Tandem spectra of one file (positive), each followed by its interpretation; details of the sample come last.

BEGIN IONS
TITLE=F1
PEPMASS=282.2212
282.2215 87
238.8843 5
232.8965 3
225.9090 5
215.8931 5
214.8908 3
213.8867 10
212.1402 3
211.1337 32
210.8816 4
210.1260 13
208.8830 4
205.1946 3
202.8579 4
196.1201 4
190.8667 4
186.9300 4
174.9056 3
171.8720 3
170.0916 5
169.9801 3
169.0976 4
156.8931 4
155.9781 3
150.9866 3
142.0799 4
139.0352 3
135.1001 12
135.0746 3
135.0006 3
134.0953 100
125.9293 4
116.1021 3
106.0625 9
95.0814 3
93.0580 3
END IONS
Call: [M+H]+ of C20H27N; best candidate, uncertain: DBDPA, CC(C)(C)c1ccc(Nc2ccc(C(C)(C)C)cc2)cc1. Class: Benzene and substituted derivatives. (p = 0.53). Elutes at 11.5 min.
Structure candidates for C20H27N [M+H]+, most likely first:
  DBDPA, CC(C)(C)c1ccc(Nc2ccc(C(C)(C)C)cc2)cc1, p=53%
  N-phenyl-4-(2,4,4-trimethylpentan-2-yl)aniline, CC(C)(C)CC(C)(C)c1ccc(Nc2ccccc2)cc1, p=14%
  not listed, p=33%
Peak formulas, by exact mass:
  282.2215 C20H28N+ precursor
  211.1337 C15H17N+•
  210.1260 C15H16N+ (loss of C5H12)
  134.0953 C9H12N+

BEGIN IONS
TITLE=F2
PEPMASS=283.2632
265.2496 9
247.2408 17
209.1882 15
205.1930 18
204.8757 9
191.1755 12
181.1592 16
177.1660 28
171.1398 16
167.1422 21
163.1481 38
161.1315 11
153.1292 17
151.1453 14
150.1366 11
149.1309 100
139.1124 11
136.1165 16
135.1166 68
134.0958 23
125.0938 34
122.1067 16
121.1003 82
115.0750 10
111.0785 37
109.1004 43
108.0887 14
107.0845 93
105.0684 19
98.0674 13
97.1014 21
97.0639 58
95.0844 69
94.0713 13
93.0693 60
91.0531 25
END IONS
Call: Likely formula C18H34O2 ([M+H]+, ion C18H35O2+). (p = 0.85). Elutes at 11.6 min.
Peak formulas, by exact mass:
  247.2408 C18H31+ (loss of 2 H2O)
  209.1882 C14H25O+ (loss of C4H10O)
  205.1930 C15H25+ (loss of C3H10O2)
  167.1422 C11H19O+
  149.1309 C11H17+
  135.1166 C10H15+
  121.1003 C9H13+
  115.0750 C6H11O2+
  109.1004 C8H13+
  107.0845 C8H11+
  97.1014 C7H13+
  97.0639 C6H9O+
  95.0844 C7H11+
  93.0693 C7H9+
  91.0531 C7H7+

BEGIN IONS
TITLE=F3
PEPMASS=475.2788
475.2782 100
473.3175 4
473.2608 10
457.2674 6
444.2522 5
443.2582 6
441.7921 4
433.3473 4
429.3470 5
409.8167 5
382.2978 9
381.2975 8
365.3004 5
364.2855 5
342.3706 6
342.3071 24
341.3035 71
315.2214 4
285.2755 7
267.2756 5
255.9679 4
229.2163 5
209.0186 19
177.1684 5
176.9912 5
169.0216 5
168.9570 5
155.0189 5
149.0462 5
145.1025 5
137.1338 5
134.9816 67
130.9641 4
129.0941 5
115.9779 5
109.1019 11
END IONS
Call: [M+Na]+ of C22H45O7P; a weak lead is CCCCCCCCCCCCCCCCCC(=O)OCC(O)COP(=O)(O)OC or something close to it. Class: Glycerophospholipids. (p = 0.50). Elutes at 10.3 min.
Structure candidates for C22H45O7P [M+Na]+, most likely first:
  CCCCCCCCCCCCCCCCCC(=O)OCC(O)COP(=O)(O)OC, p=40%
  not listed, p=60%
Peak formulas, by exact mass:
  475.2782 C22H45NaO7P+ precursor
  457.2674 C22H43NaO6P+ (loss of H2O)
  381.2975 C21H42NaO4+ (loss of CH3O3P)
  365.3004 C21H42NaO3+
  341.3035 C21H41O3+
  229.2163 C14H29O2+
  209.0186 C4H11NaO6P+
  176.9912 C3H7NaO5P+
  134.9816 CH5NaO4P+

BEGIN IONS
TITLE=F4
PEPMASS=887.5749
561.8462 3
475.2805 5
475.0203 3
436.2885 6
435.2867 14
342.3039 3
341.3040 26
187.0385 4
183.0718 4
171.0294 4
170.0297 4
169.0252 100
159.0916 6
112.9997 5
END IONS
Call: Best ion formula, uncertain: C44H89O13P2+. This ion alone may not settle the call. (p = 0.84). Elutes at 10.5 min.
Peak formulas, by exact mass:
  341.3040 C21H41O3+
  169.0252 C4H10O5P+
  112.9997 CH6O4P+

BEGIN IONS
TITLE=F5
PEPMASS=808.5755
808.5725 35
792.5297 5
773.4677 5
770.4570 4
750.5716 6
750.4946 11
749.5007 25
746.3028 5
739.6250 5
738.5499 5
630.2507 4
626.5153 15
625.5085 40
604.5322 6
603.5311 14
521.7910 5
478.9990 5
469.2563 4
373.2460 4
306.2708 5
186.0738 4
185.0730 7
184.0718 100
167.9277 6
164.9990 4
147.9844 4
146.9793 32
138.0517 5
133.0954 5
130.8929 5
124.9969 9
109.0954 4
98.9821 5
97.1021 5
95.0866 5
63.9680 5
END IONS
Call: A weak lead: PC 38:6, C46H80NO8P, [M+H]+. What was isolated is the M+2 isotope of that ion. (p = 0.62). Elutes at 12.7 min.

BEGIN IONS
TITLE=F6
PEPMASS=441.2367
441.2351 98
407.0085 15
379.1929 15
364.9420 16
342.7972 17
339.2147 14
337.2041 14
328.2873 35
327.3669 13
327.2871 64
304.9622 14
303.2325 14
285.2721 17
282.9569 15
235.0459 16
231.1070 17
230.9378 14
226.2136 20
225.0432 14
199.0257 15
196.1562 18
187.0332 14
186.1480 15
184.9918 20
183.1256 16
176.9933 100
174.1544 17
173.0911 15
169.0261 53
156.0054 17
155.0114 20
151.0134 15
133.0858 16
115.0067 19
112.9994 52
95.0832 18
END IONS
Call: Small ions: 173.0911 C7H13N2O3+, 133.0858 C6H13O3+. Commonly read as 133.0858 (polyethylene glycol unit), though other structures fit. No formula scored well. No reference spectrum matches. Elutes at 10.1 min.

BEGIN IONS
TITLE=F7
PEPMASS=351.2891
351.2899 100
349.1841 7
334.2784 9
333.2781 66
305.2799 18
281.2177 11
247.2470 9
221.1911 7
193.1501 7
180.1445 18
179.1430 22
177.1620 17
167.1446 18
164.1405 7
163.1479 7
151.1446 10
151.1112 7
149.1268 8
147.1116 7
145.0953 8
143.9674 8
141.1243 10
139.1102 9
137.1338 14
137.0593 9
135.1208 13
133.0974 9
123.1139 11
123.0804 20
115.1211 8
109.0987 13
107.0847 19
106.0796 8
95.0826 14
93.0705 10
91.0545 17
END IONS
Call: Composition C22H39O3+; not identified further. Elutes at 11.9 min.

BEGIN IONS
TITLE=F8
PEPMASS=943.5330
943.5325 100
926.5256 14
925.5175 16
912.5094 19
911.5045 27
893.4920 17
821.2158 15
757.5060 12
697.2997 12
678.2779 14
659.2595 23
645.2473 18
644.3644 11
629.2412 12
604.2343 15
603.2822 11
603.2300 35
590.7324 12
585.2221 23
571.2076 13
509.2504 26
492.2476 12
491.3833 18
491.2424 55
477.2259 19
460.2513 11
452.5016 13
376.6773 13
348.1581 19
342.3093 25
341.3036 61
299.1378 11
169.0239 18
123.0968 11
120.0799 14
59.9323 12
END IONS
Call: Mass differences fit H2O to 925.5175, CH4O to 911.5045. No formula scored well. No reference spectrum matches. Elutes at 10.5 min.

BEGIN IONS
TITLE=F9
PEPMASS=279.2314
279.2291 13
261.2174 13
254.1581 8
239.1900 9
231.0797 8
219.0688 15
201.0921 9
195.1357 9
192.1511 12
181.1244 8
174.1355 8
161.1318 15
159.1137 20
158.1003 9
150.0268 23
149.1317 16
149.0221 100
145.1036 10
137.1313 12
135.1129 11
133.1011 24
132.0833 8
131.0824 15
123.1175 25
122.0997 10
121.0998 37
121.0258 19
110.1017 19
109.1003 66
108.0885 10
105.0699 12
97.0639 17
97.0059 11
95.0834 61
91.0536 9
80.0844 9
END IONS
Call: Composition C18H31O2+; not identified further. Much of the strong signal is not assigned to this ion. Elutes at 10.5 min.

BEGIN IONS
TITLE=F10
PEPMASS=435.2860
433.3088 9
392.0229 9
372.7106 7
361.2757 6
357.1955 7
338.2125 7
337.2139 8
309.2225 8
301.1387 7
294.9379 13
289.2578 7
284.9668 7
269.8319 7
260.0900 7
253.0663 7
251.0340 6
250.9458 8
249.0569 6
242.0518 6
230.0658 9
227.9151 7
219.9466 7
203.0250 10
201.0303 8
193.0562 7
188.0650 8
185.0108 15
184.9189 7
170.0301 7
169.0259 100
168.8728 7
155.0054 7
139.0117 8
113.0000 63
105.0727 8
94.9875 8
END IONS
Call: Best ion formula, uncertain: C22H44O6P+. A better scan would help confirm this. (p = 0.78). Elutes at 11.0 min.
Structure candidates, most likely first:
  (4-octadecanoyloxy-3-oxobutyl)phosphonic acid, CCCCCCCCCCCCCCCCCC(=O)OCC(=O)CCP(=O)(O)O as [M+H]+, p=11%
  CCCCCCCCCCCCCCCCCC(=O)OCC(O)COP(=O)(O)OC as [M+H-H2O]+, p=9%
  CCC(=O)CCCCCCCCCCCCCCCOC1COP(=O)(O)CC1O as [M+H]+, p=8%
  CCC(=O)CCCCCCCCCCCCCCCOC1CP(=O)(O)OCC1O as [M+H]+, p=7%
  not listed, p=65%
Peak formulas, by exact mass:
  337.2139 C16H34O5P+ (loss of C6H10O)
  201.0303 C8H10O4P+
  169.0259 C4H10O5P+
  113.0000 CH6O4P+

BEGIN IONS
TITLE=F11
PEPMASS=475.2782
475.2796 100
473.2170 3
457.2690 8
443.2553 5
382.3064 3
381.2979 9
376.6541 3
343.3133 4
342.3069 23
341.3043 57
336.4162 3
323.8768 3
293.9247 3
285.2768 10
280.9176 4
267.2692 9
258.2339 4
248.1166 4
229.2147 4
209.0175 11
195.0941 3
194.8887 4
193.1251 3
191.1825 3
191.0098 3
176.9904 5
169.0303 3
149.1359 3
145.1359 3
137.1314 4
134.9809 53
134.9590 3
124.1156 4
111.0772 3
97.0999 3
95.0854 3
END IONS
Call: [M+Na]+ of C22H45O7P; a weak lead is CCCCCCCCCCCCCCCCCC(=O)OCC(O)COP(=O)(O)OC or something close to it. (p = 0.50). Elutes at 10.3 min.
Structure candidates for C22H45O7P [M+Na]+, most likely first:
  CCCCCCCCCCCCCCCCCC(=O)OCC(O)COP(=O)(O)OC, p=40%
  (2-methoxy-3-phosphonooxypropyl) octadecanoate, CCCCCCCCCCCCCCCCCC(=O)OCC(COP(=O)(O)O)OC, p=5%
  not listed, p=55%
Peak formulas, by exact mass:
  475.2796 C22H45NaO7P+ precursor
  457.2690 C22H43NaO6P+ (loss of H2O)
  341.3043 C21H41O3+
  285.2768 C18H37O2+
  229.2147 C14H29O2+
  209.0175 C4H11NaO6P+
  137.1314 C10H17+
  134.9809 CH5NaO4P+
  111.0772 C5H12NaO+
  97.0999 C7H13+
  95.0854 C7H11+

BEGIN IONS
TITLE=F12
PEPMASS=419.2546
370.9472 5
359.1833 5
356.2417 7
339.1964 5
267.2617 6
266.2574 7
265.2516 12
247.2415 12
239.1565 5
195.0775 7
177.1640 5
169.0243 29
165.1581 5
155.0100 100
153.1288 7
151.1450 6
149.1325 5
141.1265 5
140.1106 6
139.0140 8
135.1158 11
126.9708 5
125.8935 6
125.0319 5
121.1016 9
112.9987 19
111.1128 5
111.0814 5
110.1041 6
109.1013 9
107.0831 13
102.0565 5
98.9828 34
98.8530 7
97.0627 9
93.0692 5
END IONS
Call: Best ion formula, uncertain: C21H40O6P+. (p = 0.66). Elutes at 10.1 min.
Structure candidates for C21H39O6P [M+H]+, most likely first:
  CPA(18:1(9Z)/0:0), CCCCCCCCC=CCCCCCCCC(=O)OCC1COP(=O)(O)O1, p=30%
  CPA(18:1(11Z)/0:0), CCCCCCC=CCCCCCCCCCC(=O)OCC1COP(=O)(O)O1, p=7%
  not listed, p=63%
Peak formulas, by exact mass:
  265.2516 C18H33O+
  247.2415 C18H31+
  195.0775 C7H16O4P+
  169.0243 C4H10O5P+
  155.0100 C3H8O5P+
  149.1325 C11H17+
  141.1265 C9H17O+
  139.0140 C3H8O4P+
  135.1158 C10H15+
  112.9987 CH6O4P+
  109.1013 C8H13+
  98.9828 H4O4P+
  93.0692 C7H9+

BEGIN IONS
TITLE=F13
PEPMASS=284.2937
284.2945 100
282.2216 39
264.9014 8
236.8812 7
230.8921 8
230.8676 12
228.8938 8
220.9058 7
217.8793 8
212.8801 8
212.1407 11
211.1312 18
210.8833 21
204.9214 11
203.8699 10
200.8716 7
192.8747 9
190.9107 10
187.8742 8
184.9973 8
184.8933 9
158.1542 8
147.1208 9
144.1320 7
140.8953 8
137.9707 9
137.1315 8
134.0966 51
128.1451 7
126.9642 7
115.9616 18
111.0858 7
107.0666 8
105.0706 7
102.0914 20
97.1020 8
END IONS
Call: Best ion formula, uncertain: C18H38NO+. Elutes at 11.4 min.

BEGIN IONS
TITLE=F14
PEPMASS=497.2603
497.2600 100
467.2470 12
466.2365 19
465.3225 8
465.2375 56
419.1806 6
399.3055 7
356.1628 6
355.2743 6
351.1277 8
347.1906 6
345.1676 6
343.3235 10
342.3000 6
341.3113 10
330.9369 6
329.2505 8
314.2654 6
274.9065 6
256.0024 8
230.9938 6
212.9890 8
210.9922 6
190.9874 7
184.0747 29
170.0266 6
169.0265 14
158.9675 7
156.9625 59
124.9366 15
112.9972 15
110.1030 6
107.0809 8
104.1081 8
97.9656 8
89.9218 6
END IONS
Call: Mass differences fit CH2O to 467.2470. Small ions: 107.0809 C3H11N2O2+. No formula scored well. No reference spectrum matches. Elutes at 10.5 min.

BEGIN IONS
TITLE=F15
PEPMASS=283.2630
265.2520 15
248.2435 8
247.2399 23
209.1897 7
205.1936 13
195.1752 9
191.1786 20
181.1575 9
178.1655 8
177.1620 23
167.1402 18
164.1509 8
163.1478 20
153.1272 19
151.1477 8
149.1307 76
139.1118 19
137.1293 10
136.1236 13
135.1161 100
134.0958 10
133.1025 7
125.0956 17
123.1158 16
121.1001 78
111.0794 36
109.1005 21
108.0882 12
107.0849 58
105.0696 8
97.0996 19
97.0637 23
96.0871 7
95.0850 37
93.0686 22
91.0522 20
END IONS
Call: Likely formula C18H34O2 ([M+H]+, ion C18H35O2+). (p = 0.85). Elutes at 11.6 min.
Peak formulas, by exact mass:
  265.2520 C18H33O+ (loss of H2O)
  247.2399 C18H31+ (loss of 2 H2O)
  209.1897 C14H25O+ (loss of C4H10O)
  205.1936 C15H25+ (loss of C3H10O2)
  181.1575 C12H21O+
  153.1272 C10H17O+
  151.1477 C11H19+
  139.1118 C9H15O+
  135.1161 C10H15+
  125.0956 C8H13O+
  123.1158 C9H15+
  121.1001 C9H13+
  111.0794 C7H11O+
  109.1005 C8H13+
  107.0849 C8H11+
  105.0696 C8H9+
  97.0637 C6H9O+
  95.0850 C7H11+
  93.0686 C7H9+

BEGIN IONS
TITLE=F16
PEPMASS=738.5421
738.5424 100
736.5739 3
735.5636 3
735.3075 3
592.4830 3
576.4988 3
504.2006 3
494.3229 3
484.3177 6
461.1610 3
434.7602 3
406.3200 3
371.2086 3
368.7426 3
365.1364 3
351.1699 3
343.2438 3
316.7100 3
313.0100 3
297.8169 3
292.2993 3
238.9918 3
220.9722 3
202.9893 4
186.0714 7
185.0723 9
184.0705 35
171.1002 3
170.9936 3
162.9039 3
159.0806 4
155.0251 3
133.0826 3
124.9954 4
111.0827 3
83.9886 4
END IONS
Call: Best ion formula, uncertain: C42H77NO7P+. Elutes at 12.8 min.

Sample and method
Source: Homo sapiens
Acquired on: maXis
This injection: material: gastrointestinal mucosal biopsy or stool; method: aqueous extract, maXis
Study: Human dataset
